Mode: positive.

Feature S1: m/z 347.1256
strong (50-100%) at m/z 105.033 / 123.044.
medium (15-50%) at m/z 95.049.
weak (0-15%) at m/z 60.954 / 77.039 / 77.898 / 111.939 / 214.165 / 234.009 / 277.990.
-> Ion C20H20NaO4+, likely [M+Na]+ of C20H20O4; structure open. This ion alone may not settle the call. RT = 10.3 min

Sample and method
Species: Piper
Acquired on: Orbitrap ID-X
Preparation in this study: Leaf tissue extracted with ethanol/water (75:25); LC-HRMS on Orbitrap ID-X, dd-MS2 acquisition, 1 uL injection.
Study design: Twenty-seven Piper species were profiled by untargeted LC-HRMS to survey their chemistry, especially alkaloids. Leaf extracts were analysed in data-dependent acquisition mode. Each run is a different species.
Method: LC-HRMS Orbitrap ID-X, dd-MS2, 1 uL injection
Material: leaf
Extract: ethanol/water 75:25
Project: Piper Plants LC-HRMS Screening
Accession: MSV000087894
